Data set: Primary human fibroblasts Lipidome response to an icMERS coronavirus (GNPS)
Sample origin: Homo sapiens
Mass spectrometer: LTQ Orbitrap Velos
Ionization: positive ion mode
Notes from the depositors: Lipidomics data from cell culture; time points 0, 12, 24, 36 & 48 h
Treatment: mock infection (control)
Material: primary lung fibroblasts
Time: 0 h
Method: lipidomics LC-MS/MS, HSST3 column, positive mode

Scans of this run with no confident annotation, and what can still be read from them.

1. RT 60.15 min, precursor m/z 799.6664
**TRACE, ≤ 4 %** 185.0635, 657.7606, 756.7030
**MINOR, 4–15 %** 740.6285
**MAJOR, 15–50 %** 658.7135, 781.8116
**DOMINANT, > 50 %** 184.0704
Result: Ion formula C46H92N2O6P+; adduct and structure open.

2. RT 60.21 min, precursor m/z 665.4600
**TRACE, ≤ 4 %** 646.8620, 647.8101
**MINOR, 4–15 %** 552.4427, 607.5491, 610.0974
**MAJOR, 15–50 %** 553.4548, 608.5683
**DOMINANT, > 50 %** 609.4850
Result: Ion formula probably C42H64O4P+. What was isolated is the M+2 isotope of that ion.

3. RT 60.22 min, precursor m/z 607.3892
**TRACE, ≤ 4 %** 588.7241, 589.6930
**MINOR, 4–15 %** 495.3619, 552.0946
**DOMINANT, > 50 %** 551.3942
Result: Ion formula probably C38H56O4P+. A better scan would help confirm this. Much of the strong signal is not assigned to this ion.

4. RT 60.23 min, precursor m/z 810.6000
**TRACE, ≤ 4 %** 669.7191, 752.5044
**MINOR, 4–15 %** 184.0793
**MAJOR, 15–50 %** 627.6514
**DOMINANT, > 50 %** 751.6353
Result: Ion formula probably C46H85NO8P+.

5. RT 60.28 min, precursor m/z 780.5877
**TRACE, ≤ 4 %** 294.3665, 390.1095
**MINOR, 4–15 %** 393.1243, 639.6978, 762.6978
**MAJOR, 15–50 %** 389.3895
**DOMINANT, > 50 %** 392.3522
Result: Ion formula probably C45H83NO7P+. Class: Glycerophospholipids.

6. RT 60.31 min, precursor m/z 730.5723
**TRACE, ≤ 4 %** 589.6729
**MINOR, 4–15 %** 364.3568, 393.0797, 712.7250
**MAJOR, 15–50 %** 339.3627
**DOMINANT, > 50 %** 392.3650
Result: Ion formula probably C41H81NO7P+. Class: Glycerophospholipids.

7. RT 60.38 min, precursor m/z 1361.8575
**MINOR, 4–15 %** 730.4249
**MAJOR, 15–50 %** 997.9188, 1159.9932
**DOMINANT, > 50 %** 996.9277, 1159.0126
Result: Tentatively CCCCCCCCCCCCCC=CC(O)C(COC1OC(CO)C(OC2OC(CO)C(OC3OC(CO)C(O)C(O)C3NC(C)=O)C(OC3OC(CO)C(O)C(O)C3O)C2O)C(O)C1O)NC(=O)CCCCCCCCCCCCCCCCCCCCCCC or a related isomer (C68H126N2O23, [M+Na]+). A better scan would help confirm this.

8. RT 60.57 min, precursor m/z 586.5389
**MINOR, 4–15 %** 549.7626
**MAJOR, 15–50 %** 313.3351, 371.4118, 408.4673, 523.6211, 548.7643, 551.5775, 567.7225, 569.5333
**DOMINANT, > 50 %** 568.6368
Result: Ion formula probably C35H72NO5+.

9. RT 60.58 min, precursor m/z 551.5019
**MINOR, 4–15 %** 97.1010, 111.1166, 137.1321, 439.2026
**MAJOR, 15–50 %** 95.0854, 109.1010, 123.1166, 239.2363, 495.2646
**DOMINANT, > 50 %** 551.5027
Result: Ion formula C35H67O4+; adduct and structure open. Class: Glycerolipids.

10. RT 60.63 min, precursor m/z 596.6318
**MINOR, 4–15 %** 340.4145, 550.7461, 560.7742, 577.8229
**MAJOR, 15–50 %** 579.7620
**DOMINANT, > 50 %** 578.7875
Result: Ion formula probably C39H82NO2+.

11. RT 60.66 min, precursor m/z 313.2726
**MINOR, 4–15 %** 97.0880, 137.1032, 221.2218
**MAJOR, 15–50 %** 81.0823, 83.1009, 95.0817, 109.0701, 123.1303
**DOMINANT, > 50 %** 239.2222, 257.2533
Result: Ion formula probably C19H37O3+. A better scan would help confirm this. Much of the strong signal is not assigned to this ion.

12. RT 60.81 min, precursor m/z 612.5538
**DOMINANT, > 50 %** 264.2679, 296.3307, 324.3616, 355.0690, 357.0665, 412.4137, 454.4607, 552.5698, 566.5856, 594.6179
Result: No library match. No formula scored well.

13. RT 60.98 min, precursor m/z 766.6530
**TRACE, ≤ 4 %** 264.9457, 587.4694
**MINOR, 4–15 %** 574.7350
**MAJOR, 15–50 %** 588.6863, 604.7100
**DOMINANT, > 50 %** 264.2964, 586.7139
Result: Ion formula C46H88NO7+; adduct and structure open. A better scan would help confirm this. Much of the strong signal is not assigned to this ion.

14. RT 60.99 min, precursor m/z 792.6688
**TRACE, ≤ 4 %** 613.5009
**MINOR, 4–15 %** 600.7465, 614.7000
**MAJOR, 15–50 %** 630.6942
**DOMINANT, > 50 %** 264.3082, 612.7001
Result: Ion formula C48H90NO7+; adduct and structure open. A better scan would help confirm this. Much of the strong signal is not assigned to this ion.

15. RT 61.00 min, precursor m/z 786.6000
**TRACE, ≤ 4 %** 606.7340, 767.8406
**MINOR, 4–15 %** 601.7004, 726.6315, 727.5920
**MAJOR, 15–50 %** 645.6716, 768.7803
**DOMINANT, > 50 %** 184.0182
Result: Ion formula probably C44H85NO8P+. Much of the strong signal is not assigned to this ion.

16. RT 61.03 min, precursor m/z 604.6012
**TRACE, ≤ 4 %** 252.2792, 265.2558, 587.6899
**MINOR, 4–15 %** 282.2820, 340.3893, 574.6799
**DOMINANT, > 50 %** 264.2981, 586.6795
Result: Ion formula probably C40H78NO2+. A better scan would help confirm this. Much of the strong signal is not assigned to this ion.

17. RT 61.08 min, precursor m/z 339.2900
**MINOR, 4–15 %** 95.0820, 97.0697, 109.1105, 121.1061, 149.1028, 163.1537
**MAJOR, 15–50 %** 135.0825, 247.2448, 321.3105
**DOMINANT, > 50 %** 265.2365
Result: Ion formula C21H39O3+; adduct and structure open. A better scan would help confirm this. Much of the strong signal is not assigned to this ion.

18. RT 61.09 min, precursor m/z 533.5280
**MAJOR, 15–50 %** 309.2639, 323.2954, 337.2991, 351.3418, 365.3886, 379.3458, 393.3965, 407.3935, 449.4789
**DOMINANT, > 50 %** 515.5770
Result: Ion formula C36H69O2+; adduct and structure open. A better scan would help confirm this. Much of the strong signal is not assigned to this ion.

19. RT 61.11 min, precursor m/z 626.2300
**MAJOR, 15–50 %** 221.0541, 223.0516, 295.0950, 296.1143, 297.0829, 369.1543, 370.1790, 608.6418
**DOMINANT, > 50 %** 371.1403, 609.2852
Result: Reads as siloxane background ion. A better scan would help confirm this.

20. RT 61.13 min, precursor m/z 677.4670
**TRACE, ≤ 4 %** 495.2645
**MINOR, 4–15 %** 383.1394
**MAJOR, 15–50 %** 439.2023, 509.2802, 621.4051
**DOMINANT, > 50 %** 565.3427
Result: Ion formula probably C43H66O4P+.

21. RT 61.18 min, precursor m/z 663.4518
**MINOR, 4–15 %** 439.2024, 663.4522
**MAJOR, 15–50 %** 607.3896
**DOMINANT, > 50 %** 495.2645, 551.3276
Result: [M+H]+ of C42H63O4P; probably Tris(2,4-di-tert-butylphenyl)phosphate, CC(C)(C)c1ccc(OP(=O)(Oc2ccc(C(C)(C)C)cc2C(C)(C)C)Oc2ccc(C(C)(C)C)cc2C(C)(C)C)c(C(C)(C)C)c1 or a near isomer. Class: Organic phosphoric acids and derivatives.
Possible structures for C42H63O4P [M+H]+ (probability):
- 0.40 Tris(2,4-di-tert-butylphenyl)phosphate, CC(C)(C)c1ccc(OP(=O)(Oc2ccc(C(C)(C)C)cc2C(C)(C)C)Oc2ccc(C(C)(C)C)cc2C(C)(C)C)c(C(C)(C)C)c1
- 0.04 tris(3,5-ditert-butylphenyl) phosphate, CC(C)(C)c1cc(OP(=O)(Oc2cc(C(C)(C)C)cc(C(C)(C)C)c2)Oc2cc(C(C)(C)C)cc(C(C)(C)C)c2)cc(C(C)(C)C)c1
- 0.56 something else

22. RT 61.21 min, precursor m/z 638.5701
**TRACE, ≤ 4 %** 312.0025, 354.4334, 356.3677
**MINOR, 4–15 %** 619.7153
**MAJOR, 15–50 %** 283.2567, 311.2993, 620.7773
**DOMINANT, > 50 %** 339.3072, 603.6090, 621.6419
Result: Ion formula probably C39H76NO5+. Much of the strong signal is not assigned to this ion.

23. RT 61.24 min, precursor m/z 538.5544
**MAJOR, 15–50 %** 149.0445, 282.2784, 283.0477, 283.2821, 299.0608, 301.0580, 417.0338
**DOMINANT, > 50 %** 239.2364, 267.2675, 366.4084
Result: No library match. No formula scored well.

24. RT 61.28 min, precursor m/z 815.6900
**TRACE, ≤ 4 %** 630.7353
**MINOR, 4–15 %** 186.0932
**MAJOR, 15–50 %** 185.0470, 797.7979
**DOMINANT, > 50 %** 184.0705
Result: Ion formula probably C47H94N2O6P+. What was isolated is the M+2 isotope of that ion.

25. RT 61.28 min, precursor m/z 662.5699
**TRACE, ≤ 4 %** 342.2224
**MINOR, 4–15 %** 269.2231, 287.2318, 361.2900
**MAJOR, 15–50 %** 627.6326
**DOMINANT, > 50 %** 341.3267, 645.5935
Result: Ion formula C41H76NO5+; adduct and structure open. A better scan would help confirm this. Much of the strong signal is not assigned to this ion.

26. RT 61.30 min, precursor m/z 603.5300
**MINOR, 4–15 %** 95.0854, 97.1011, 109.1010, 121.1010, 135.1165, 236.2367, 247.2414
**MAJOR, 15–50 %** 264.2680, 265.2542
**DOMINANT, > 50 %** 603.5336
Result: Ion formula C39H71O4+; adduct and structure open. Class: Glycerolipids.

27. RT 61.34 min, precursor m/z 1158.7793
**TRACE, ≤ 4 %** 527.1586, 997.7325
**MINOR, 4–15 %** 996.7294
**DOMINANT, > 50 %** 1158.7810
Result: Tentatively CCCCCCCCCCCCCC=CC(O)C(COC1OC(CO)C(O)C(OC2OC(CO)C(O)C(O)C2O)C1OC1OC(CO)C(O)C(O)C1O)NC(=O)CCCCCCCCCCCCCCCCCCCCCCC or a related isomer (C60H113NO18, [M+Na]+). Class: Sphingolipids.
Possible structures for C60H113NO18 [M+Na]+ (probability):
- 0.28 CCCCCCCCCCCCCC=CC(O)C(COC1OC(CO)C(O)C(OC2OC(CO)C(O)C(O)C2O)C1OC1OC(CO)C(O)C(O)C1O)NC(=O)CCCCCCCCCCCCCCCCCCCCCCC
- 0.09 CCCCCCCCCCCCCC=CC(O)C(COC1OC(COC2OC(CO)C(OC3OC(CO)C(O)C(O)C3O)C(O)C2O)C(O)C(O)C1O)NC(=O)CCCCCCCCCCCCCCCCCCCCCCC
- 0.07 CCCCCCCCCCCCCC=CC(O)C(COC1OC(CO)C(OC2OC(CO)C(OC3OC(CO)C(O)C(O)C3O)C(O)C2O)C(O)C1O)NC(=O)CCCCCCCCCCCCCCCCCCCCCCC
- 0.05 iGb3Cer d18:1/24:0, CCCCCCCCCCCCCC=CC(O)C(COC1OC(CO)C(OC2OC(CO)C(O)C(OC3OC(CO)C(O)C(O)C3O)C2O)C(O)C1O)NC(=O)CCCCCCCCCCCCCCCCCCCCCCC
- 0.51 something else

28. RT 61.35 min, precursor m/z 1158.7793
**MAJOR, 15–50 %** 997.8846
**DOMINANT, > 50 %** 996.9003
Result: Ion formula probably C60H113NNaO18+. A better scan would help confirm this.

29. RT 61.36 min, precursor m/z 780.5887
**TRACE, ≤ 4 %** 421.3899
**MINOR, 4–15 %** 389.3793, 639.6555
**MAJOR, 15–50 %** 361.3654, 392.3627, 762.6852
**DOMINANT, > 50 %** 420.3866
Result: Ion formula probably C45H83NO7P+.

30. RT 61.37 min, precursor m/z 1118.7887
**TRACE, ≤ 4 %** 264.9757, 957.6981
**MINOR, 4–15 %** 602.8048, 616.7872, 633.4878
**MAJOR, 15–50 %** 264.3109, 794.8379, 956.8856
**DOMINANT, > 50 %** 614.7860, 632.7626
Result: Ion formula C60H112NO17+; adduct and structure open. A better scan would help confirm this. Much of the strong signal is not assigned to this ion.
